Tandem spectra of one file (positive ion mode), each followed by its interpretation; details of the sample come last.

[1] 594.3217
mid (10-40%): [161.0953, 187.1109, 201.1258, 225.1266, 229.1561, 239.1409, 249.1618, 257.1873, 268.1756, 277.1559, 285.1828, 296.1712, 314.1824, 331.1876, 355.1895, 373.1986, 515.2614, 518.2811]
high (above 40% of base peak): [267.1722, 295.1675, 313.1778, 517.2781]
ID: Tentatively CCC(C)C(=O)OC1C(C)C(=O)C23CC(C)C(OC(C)=O)C2(C=C(C)C(OC(C)=O)C(OC(C)=O)C2C1C2(C)C)O3 or a related isomer (C31H44O10, [M+NH4]+). Class: Prenol lipids. RT 8.0 min.
Peak assignments: 161.0953: C11H13O+ | 187.1109: C13H15O+ | 201.1258: C14H17O+ | 225.1266: C16H17O+ | 229.1561: C16H21O+ | 239.1409: C17H19O+ | 249.1618: C19H21+ | 257.1873: C18H25O+ | 267.1722: C19H23O+ | 277.1559: C20H21O+ | 285.1828: C19H25O2+ | 295.1675: C20H23O2+ | 313.1778: C20H25O3+ | 331.1876: C20H27O4+ | 355.1895: C22H27O4+ | 373.1986: C22H29O5+ | 515.2614: C29H39O8+ (loss of C2H9NO2) | 517.2781: C29H41O8+ (loss of C2H7NO2)

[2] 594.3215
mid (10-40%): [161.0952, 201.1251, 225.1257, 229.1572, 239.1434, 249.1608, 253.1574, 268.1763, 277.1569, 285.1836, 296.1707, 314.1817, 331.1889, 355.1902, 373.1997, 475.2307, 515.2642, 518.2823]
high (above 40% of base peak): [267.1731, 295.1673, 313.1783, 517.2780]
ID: Tentatively CCC(C)C(=O)OC1C(C)C(=O)C23CC(C)C(OC(C)=O)C2(C=C(C)C(OC(C)=O)C(OC(C)=O)C2C1C2(C)C)O3 or a related isomer (C31H44O10, [M+NH4]+). Class: Prenol lipids. RT 8.0 min.
Peak assignments: 161.0952: C11H13O+ | 201.1251: C14H17O+ | 225.1257: C16H17O+ | 229.1572: C16H21O+ | 239.1434: C17H19O+ | 249.1608: C19H21+ | 253.1574: C18H21O+ | 267.1731: C19H23O+ | 277.1569: C20H21O+ | 285.1836: C19H25O2+ | 295.1673: C20H23O2+ | 313.1783: C20H25O3+ | 331.1889: C20H27O4+ | 355.1902: C22H27O4+ | 373.1997: C22H29O5+ | 475.2307: C26H35O8+ | 515.2642: C29H39O8+ (loss of C2H9NO2) | 517.2780: C29H41O8+ (loss of C2H7NO2)

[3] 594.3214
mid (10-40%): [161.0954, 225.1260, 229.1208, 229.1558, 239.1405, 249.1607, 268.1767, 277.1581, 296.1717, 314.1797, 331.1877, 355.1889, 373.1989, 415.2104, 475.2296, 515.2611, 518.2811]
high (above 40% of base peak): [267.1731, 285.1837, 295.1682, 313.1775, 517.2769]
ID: Tentatively CCC(C)C(=O)OC1C(C)C(=O)C23CC(C)C(OC(C)=O)C2(C=C(C)C(OC(C)=O)C(OC(C)=O)C2C1C2(C)C)O3 or a related isomer (C31H44O10, [M+NH4]+). Class: Prenol lipids. RT 8.0 min.
Peak assignments: 161.0954: C11H13O+ | 225.1260: C16H17O+ | 229.1208: C15H17O2+ | 229.1558: C16H21O+ | 239.1405: C17H19O+ | 249.1607: C19H21+ | 267.1731: C19H23O+ | 277.1581: C20H21O+ | 285.1837: C19H25O2+ | 295.1682: C20H23O2+ | 313.1775: C20H25O3+ | 331.1877: C20H27O4+ | 355.1889: C22H27O4+ | 373.1989: C22H29O5+ | 415.2104: C24H31O6+ | 475.2296: C26H35O8+ | 515.2611: C29H39O8+ (loss of C2H9NO2) | 517.2769: C29H41O8+ (loss of C2H7NO2)

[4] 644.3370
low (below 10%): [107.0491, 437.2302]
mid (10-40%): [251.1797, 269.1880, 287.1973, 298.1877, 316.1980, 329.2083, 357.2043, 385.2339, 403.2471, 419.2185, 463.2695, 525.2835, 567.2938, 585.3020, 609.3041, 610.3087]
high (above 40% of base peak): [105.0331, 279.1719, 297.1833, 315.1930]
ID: Ion formula probably C35H50NO10+. A better scan would help confirm this. RT 8.1 min.
Peak assignments: 105.0331: C7H5O+ | 107.0491: C7H7O+ | 251.1797: C19H23+ | 269.1880: C19H25O+ | 279.1719: C20H23O+ | 287.1973: C19H27O2+ | 297.1833: C20H25O2+ | 315.1930: C20H27O3+ | 329.2083: C21H29O3+ | 357.2043: C22H29O4+ | 385.2339: C24H33O4+ | 403.2471: C24H35O5+ | 419.2185: C27H31O4+ | 437.2302: C27H33O5+ | 463.2695: C26H39O7+ | 525.2835: C31H41O7+ | 567.2938: C33H43O8+ (loss of C2H7NO2) | 585.3020: C33H45O9+ (loss of C2H5NO) | 609.3041: C35H45O9+ (loss of H2O + NH3)

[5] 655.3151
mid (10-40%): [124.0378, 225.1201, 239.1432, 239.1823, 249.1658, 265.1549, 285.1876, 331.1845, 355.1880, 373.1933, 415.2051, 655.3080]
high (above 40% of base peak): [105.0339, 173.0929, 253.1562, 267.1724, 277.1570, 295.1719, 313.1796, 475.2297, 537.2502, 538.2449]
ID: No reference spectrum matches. Tentative formulas, best first: C40H44N2NaO5+ (score 0.32, explains 100%). RT 8.1 min.

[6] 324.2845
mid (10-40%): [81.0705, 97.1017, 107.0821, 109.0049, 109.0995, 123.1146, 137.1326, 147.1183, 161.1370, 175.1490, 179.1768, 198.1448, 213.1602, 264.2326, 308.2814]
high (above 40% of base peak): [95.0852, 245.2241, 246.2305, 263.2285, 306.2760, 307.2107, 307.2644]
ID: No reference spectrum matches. No formula scored well. Neutral losses: H2O to 306.2760. Fragments with one fitting formula: 97.1017 C7H13+, 81.0705 C6H9+. RT 8.1 min.

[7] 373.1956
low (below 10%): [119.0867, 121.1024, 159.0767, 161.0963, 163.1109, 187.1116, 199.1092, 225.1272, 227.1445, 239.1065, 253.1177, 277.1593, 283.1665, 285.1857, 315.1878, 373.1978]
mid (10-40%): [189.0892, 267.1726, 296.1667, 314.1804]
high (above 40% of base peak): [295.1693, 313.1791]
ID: Likely formula C22H28O5 ([M+H]+, ion C22H29O5+). RT 8.2 min.
Peak assignments: 161.0963: C11H13O+ | 163.1109: C11H15O+ | 187.1116: C13H15O+ | 189.0892: C12H13O2+ | 199.1092: C14H15O+ | 225.1272: C16H17O+ | 227.1445: C16H19O+ | 239.1065: C16H15O2+ | 267.1726: C19H23O+ | 277.1593: C20H21O+ (loss of C2H8O4) | 285.1857: C19H25O2+ (loss of C3H4O3) | 295.1693: C20H23O2+ (loss of C2H6O3) | 313.1791: C20H25O3+ (loss of C2H4O2) | 373.1978: C22H29O5+ precursor

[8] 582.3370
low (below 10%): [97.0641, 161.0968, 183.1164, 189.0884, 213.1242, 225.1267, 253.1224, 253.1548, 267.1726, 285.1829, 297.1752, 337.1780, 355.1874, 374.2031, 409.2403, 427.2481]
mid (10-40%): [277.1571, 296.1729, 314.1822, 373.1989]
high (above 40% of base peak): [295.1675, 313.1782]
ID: Likely formula C34H44O7 ([M+NH4]+, ion C34H48NO7+). A better scan would help confirm this. RT 8.2 min.
Peak assignments: 97.0641: C6H9O+ | 183.1164: C14H15+ | 253.1224: C17H17O2+ | 267.1726: C19H23O+ | 277.1571: C20H21O+ | 285.1829: C19H25O2+ | 295.1675: C20H23O2+ | 313.1782: C20H25O3+ | 355.1874: C22H27O4+ | 373.1989: C22H29O5+

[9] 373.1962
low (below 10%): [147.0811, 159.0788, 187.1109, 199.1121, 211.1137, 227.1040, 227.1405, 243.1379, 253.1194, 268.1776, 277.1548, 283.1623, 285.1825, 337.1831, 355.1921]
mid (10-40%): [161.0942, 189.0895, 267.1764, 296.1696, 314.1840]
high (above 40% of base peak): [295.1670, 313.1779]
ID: Likely formula C22H28O5 ([M+H]+, ion C22H29O5+). RT 8.2 min.
Peak assignments: 159.0788: C11H11O+ | 161.0942: C11H13O+ | 187.1109: C13H15O+ | 189.0895: C12H13O2+ | 199.1121: C14H15O+ | 211.1137: C15H15O+ | 227.1405: C16H19O+ | 253.1194: C17H17O2+ | 267.1764: C19H23O+ | 277.1548: C20H21O+ (loss of C2H8O4) | 285.1825: C19H25O2+ (loss of C3H4O3) | 295.1670: C20H23O2+ (loss of C2H6O3) | 313.1779: C20H25O3+ (loss of C2H4O2) | 337.1831: C22H25O3+ (loss of 2 H2O) | 355.1921: C22H27O4+ (loss of H2O)

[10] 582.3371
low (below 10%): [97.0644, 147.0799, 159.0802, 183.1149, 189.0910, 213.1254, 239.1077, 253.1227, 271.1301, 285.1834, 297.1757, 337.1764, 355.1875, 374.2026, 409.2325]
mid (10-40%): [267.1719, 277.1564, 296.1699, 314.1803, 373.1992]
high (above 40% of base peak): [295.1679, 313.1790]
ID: Likely formula C34H44O7 ([M+NH4]+, ion C34H48NO7+). A better scan would help confirm this. RT 8.2 min.
Peak assignments: 97.0644: C6H9O+ | 183.1149: C14H15+ | 267.1719: C19H23O+ | 277.1564: C20H21O+ | 295.1679: C20H23O2+ | 313.1790: C20H25O3+ | 355.1875: C22H27O4+ | 373.1992: C22H29O5+

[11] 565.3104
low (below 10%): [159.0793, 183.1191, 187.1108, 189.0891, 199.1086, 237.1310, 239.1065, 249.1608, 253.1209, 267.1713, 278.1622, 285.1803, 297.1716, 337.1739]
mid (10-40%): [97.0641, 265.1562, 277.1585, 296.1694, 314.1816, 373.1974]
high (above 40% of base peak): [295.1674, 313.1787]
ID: Ion formula probably C34H45O7+. A better scan would help confirm this. RT 8.2 min.
Peak assignments: 97.0641: C6H9O+ | 159.0793: C11H11O+ | 187.1108: C13H15O+ | 189.0891: C12H13O2+ | 239.1065: C16H15O2+ | 253.1209: C17H17O2+ | 265.1562: C19H21O+ | 267.1713: C19H23O+ | 277.1585: C20H21O+ | 295.1674: C20H23O2+ | 313.1787: C20H25O3+ | 373.1974: C22H29O5+

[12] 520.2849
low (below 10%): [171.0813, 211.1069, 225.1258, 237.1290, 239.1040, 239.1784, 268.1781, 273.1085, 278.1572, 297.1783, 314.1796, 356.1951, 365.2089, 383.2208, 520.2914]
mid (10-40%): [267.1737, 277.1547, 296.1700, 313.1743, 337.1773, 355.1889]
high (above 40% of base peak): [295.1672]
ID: Likely formula C28H38O8 ([M+NH4]+, ion C28H42NO8+). Class: Prenol lipids. RT 8.3 min.
Peak assignments: 225.1258: C16H17O+ | 267.1737: C19H23O+ | 295.1672: C20H23O2+ | 355.1889: C22H27O4+ | 383.2208: C24H31O4+ | 520.2914: C28H42NO8+ precursor

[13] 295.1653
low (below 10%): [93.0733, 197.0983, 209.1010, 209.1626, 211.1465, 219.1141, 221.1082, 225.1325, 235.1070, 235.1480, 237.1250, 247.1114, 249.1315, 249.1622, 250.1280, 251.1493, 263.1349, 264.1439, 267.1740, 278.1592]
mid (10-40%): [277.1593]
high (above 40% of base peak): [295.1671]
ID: The ion is C20H23O2+. A better scan would help confirm this. RT 8.3 min.
Peak assignments: 211.1465: C16H19+ (loss of C4H4O2) | 219.1141: C17H15+ (loss of C3H8O2) | 235.1480: C18H19+ (loss of C2H4O2) | 237.1250: C17H17O+ (loss of C3H6O) | 247.1114: C18H15O+ (loss of C2H8O) | 249.1622: C19H21+ (loss of CH2O2) | 267.1740: C19H23O+ (loss of CO) | 277.1593: C20H21O+ (loss of H2O) | 295.1671: C20H23O2+ precursor

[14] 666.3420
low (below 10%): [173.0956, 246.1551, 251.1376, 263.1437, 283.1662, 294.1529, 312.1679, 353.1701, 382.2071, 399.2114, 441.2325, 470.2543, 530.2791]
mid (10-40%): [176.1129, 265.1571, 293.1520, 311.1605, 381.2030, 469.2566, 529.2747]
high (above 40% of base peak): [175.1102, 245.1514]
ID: Ion formula probably C34H52NO12+. RT 8.3 min.
Peak assignments: 173.0956: C12H13O+ | 175.1102: C12H15O+ | 245.1514: C16H21O2+ | 263.1437: C19H19O+ | 265.1571: C19H21O+ | 283.1662: C19H23O2+ | 293.1520: C20H21O2+ | 311.1605: C20H23O3+ | 312.1679: C12H26NO8+ | 353.1701: C22H25O4+ | 381.2030: C24H29O4+ | 399.2114: C24H31O5+ | 441.2325: C19H37O11+ | 469.2566: C28H37O6+ | 529.2747: C30H41O8+

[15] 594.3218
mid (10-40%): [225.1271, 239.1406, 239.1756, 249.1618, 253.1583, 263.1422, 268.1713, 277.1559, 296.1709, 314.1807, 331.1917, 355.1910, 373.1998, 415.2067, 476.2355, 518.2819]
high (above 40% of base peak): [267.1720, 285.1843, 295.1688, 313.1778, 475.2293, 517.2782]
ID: Tentatively CCC(C)C(=O)OC1C(C)C(=O)C23CC(C)C(OC(C)=O)C2(C=C(C)C(OC(C)=O)C(OC(C)=O)C2C1C2(C)C)O3 or a related isomer (C31H44O10, [M+NH4]+). Class: Prenol lipids. RT 8.3 min.
Peak assignments: 225.1271: C16H17O+ | 239.1406: C17H19O+ | 249.1618: C19H21+ | 253.1583: C18H21O+ | 263.1422: C19H19O+ | 267.1720: C19H23O+ | 268.1713: C18H22NO+ | 277.1559: C20H21O+ | 285.1843: C19H25O2+ | 295.1688: C20H23O2+ | 313.1778: C20H25O3+ | 331.1917: C20H27O4+ | 355.1910: C22H27O4+ | 373.1998: C22H29O5+ | 415.2067: C24H31O6+ | 475.2293: C26H35O8+ | 517.2782: C29H41O8+ (loss of C2H7NO2)

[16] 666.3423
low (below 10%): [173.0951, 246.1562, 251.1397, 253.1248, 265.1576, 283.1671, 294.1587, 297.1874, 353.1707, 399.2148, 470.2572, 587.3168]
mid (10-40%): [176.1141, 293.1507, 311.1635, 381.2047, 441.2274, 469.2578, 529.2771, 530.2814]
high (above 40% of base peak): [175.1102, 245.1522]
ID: Ion formula probably C34H52NO12+. RT 8.4 min.
Peak assignments: 173.0951: C12H13O+ | 175.1102: C12H15O+ | 245.1522: C16H21O2+ | 251.1397: C18H19O+ | 265.1576: C19H21O+ | 283.1671: C19H23O2+ | 293.1507: C20H21O2+ | 311.1635: C20H23O3+ | 353.1707: C22H25O4+ | 381.2047: C24H29O4+ | 399.2148: C24H31O5+ | 529.2771: C30H41O8+ | 587.3168: C33H47O9+ (loss of CH5NO3)

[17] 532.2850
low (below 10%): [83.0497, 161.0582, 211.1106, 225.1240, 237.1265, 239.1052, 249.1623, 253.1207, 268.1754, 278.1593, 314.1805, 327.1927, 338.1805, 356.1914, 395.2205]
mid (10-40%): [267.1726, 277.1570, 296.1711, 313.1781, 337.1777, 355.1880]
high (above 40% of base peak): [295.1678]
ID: Likely formula C29H38O8 ([M+NH4]+, ion C29H42NO8+). Class: Prenol lipids. A better scan would help confirm this. RT 8.4 min.
Peak assignments: 83.0497: C5H7O+ | 211.1106: C15H15O+ | 237.1265: C17H17O+ | 239.1052: C16H15O2+ | 249.1623: C19H21+ | 253.1207: C17H17O2+ | 267.1726: C19H23O+ | 277.1570: C20H21O+ | 295.1678: C20H23O2+ | 313.1781: C20H25O3+ | 327.1927: C21H27O3+ | 337.1777: C22H25O3+ | 355.1880: C22H27O4+ | 395.2205: C25H31O4+

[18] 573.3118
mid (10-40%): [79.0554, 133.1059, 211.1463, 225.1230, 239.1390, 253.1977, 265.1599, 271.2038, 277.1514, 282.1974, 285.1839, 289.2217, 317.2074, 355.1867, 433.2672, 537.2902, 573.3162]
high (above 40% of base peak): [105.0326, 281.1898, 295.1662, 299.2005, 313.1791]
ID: Ion formula probably C31H45N2O8+. This ion alone may not settle the call. RT 8.4 min.
Peak assignments: 79.0554: C6H7+ | 105.0326: C7H5O+ | 211.1463: C16H19+ | 225.1230: C11H17N2O3+ | 239.1390: C12H19N2O3+ | 265.1599: C19H21O+ | 281.1898: C20H25O+ | 285.1839: C19H25O2+ | 299.2005: C20H27O2+ | 313.1791: C20H25O3+ | 433.2672: C24H37N2O5+ | 537.2902: C31H41N2O6+ (loss of 2 H2O) | 573.3162: C31H45N2O8+ precursor

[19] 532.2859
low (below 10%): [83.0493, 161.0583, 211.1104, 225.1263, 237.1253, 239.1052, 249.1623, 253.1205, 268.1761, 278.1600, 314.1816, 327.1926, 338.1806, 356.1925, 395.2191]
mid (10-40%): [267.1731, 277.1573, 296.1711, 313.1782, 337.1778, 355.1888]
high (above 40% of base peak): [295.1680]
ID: Likely formula C29H38O8 ([M+NH4]+, ion C29H42NO8+). Class: Prenol lipids. A better scan would help confirm this. RT 8.4 min.
Peak assignments: 83.0493: C5H7O+ | 211.1104: C15H15O+ | 225.1263: C16H17O+ | 237.1253: C17H17O+ | 239.1052: C16H15O2+ | 249.1623: C19H21+ | 253.1205: C17H17O2+ | 267.1731: C19H23O+ | 277.1573: C20H21O+ | 295.1680: C20H23O2+ | 313.1782: C20H25O3+ | 327.1926: C21H27O3+ | 337.1778: C22H25O3+ | 355.1888: C22H27O4+ | 395.2191: C25H31O4+

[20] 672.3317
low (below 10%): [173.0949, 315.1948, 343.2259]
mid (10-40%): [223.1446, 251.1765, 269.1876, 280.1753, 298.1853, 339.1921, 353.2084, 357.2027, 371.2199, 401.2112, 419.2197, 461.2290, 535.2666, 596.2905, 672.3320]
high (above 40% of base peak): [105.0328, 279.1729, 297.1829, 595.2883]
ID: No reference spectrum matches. No formula scored well. RT 8.4 min.

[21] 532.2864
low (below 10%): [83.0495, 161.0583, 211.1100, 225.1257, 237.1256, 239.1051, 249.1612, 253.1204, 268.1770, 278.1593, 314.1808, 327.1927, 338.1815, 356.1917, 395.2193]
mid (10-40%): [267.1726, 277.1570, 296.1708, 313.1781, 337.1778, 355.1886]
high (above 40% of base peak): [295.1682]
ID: Likely formula C29H38O8 ([M+NH4]+, ion C29H42NO8+). Class: Prenol lipids. A better scan would help confirm this. RT 8.5 min.
Peak assignments: 83.0495: C5H7O+ | 211.1100: C15H15O+ | 225.1257: C16H17O+ | 237.1256: C17H17O+ | 239.1051: C16H15O2+ | 249.1612: C19H21+ | 253.1204: C17H17O2+ | 267.1726: C19H23O+ | 277.1570: C20H21O+ | 295.1682: C20H23O2+ | 313.1781: C20H25O3+ | 327.1927: C21H27O3+ | 337.1778: C22H25O3+ | 355.1886: C22H27O4+ | 395.2193: C25H31O4+

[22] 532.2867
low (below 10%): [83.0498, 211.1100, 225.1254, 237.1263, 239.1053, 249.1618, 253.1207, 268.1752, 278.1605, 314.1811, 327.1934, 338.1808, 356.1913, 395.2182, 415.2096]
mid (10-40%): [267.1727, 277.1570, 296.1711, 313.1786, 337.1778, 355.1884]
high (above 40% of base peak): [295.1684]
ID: Likely formula C29H38O8 ([M+NH4]+, ion C29H42NO8+). Class: Prenol lipids. A better scan would help confirm this. RT 8.5 min.
Peak assignments: 83.0498: C5H7O+ | 211.1100: C15H15O+ | 225.1254: C16H17O+ | 237.1263: C17H17O+ | 239.1053: C16H15O2+ | 249.1618: C19H21+ | 253.1207: C17H17O2+ | 267.1727: C19H23O+ | 277.1570: C20H21O+ | 295.1684: C20H23O2+ | 313.1786: C20H25O3+ | 327.1934: C21H27O3+ | 337.1778: C22H25O3+ | 355.1884: C22H27O4+ | 395.2182: C25H31O4+

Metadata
Mass spectrometer: Maxis II q-TOF
Preparation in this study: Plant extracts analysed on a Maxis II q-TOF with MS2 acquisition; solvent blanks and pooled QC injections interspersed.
Run type: pooled QC
Project: Various plant parts
